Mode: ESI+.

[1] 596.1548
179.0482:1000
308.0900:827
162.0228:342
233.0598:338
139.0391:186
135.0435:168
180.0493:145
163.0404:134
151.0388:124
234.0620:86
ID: Best ion formula, uncertain: C25H30N3O12S+. This scan alone may not settle the call. Confidence 0.59. Eluted at 3.0 min.
Peak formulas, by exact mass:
- m/z 308.0900 C15H16O7+•
- m/z 163.0404 C9H7O3+
- m/z 162.0228 C5H8NO3S+
- m/z 151.0388 C8H7O3+
- m/z 139.0391 C7H7O3+

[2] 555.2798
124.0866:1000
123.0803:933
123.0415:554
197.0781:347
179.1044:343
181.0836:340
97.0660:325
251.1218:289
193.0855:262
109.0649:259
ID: By mass alone: 109.0649 C7H9O+. Formula: undetermined. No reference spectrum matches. Eluted at 11.7 min.

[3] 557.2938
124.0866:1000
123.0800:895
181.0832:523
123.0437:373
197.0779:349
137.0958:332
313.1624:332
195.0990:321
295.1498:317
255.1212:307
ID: Formula: undetermined. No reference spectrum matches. Eluted at 11.4 min.

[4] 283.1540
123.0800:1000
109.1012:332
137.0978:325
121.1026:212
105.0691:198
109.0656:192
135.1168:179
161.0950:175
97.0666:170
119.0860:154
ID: By mass alone: 135.1168 C10H15+, 119.0860 C9H11+, 109.1012 C8H13+, 109.0656 C7H9O+. Formula: undetermined. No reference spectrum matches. Eluted at 10.2 min.

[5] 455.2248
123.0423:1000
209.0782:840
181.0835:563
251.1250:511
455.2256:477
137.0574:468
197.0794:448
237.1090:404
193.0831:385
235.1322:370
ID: Ion C21H36NaO9+, likely [M+Na]+ of C21H36O9; structure open. This scan alone may not settle the call. Confidence 0.80. Eluted at 12.9 min.
Peak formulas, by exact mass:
- m/z 455.2256 C21H36NaO9+ precursor
- m/z 235.1322 C12H20NaO3+

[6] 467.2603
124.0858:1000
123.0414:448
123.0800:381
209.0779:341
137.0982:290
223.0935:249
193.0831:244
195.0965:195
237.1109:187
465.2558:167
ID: Formula: undetermined. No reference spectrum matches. Eluted at 12.1 min.

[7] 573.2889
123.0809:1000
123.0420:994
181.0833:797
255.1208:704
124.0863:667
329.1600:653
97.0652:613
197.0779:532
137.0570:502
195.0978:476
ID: By mass alone: 97.0652 C6H9O+. Formula: undetermined. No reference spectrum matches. Eluted at 10.8 min.

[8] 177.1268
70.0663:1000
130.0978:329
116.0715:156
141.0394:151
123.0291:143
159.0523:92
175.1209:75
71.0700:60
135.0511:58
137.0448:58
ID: Formula: undetermined. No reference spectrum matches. Eluted at 0.2 min.

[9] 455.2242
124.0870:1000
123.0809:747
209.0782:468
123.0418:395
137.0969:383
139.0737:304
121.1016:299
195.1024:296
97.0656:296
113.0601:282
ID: Best ion formula, uncertain: C21H36NaO9+. This scan alone may not settle the call. Confidence 0.66. Eluted at 11.3 min.
Peak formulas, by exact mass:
- m/z 139.0737 C6H12NaO2+
- m/z 137.0969 C9H13O+
- m/z 121.1016 C9H13+
- m/z 113.0601 C6H9O2+
- m/z 97.0656 C6H9O+

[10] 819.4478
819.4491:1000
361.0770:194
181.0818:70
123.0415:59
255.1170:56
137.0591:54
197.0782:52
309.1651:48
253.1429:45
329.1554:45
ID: Formula: undetermined. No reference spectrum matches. Eluted at 5.9 min.

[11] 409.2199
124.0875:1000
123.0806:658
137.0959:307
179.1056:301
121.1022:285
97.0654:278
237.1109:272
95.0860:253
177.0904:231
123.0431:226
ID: Best ion formula, uncertain: C20H34NaO7+. The call may need more than this one scan. Confidence 0.64. Eluted at 11.4 min.
Peak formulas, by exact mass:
- m/z 179.1056 C9H16NaO2+
- m/z 137.0959 C9H13O+
- m/z 121.1022 C9H13+
- m/z 97.0654 C6H9O+
- m/z 95.0860 C7H11+

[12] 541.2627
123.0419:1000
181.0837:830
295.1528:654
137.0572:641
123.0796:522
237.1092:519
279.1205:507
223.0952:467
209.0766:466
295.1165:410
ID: Formula: undetermined. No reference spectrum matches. Eluted at 9.4 min.

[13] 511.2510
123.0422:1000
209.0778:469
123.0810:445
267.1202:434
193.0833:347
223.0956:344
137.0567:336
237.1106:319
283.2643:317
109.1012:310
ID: By mass alone: 109.1012 C8H13+. Formula: undetermined. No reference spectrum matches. Eluted at 10.1 min.

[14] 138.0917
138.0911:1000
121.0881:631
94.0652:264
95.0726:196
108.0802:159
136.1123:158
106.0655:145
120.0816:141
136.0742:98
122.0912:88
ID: Best ion formula, uncertain: C8H12NO+. The call may need more than this one scan. Confidence 0.77. Eluted at 13.2 min.
Peak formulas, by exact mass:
- m/z 138.0911 C8H12NO+ precursor
- m/z 121.0881 C8H11N+•
- m/z 120.0816 C8H10N+ (loss of H2O)
- m/z 108.0802 C7H10N+ (loss of CH2O)
- m/z 106.0655 C7H8N+ (loss of CH4O)
- m/z 94.0652 C6H8N+ (loss of C2H4O)

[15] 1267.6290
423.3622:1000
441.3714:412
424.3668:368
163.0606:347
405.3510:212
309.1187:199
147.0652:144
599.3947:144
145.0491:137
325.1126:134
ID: Tentatively CC1OC(OC2C(OC3C(OC4CCC5(C)C(CCC6(C)C5CC=C5C7CC(C)(C)CC(OC8OC(CO)C(O)C(O)C8OC8OC(CO)C(O)C(O)C8O)C7(C)CCC56C)C4(C)CO)OC(C(=O)O)C(O)C3O)OC(CO)C(O)C2O)C(O)C(O)C1O or a related isomer (C60H98O28, [M+H]+). Likely class: Prenol lipids. Confidence 0.51. Eluted at 4.6 min.
Peak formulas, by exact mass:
- m/z 423.3622 C30H47O+
- m/z 309.1187 C12H21O9+
- m/z 163.0606 C6H11O5+
- m/z 147.0652 C6H11O4+
- m/z 145.0491 C6H9O4+

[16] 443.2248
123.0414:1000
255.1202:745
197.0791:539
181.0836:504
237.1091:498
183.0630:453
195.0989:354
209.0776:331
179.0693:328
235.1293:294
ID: Best ion formula, uncertain: C20H36NaO9+. This scan alone may not settle the call. Confidence 0.71. Eluted at 12.9 min.

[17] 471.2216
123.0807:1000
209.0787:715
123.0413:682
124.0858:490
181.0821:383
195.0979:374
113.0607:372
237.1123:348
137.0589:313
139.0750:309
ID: By mass alone: 113.0607 C6H9O2+. Formula: undetermined. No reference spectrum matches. Eluted at 10.5 min.

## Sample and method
Source given for the study: food metagenome
Acquired on: maXis
Preparation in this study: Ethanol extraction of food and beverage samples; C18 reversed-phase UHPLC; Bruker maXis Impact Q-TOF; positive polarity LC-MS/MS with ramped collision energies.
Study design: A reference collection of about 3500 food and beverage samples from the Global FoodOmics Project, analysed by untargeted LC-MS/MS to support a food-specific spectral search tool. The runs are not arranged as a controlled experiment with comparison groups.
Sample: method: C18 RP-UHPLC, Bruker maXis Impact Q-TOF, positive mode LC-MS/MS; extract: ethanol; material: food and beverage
Data set: Global Foodomics dataset 3500
MassIVE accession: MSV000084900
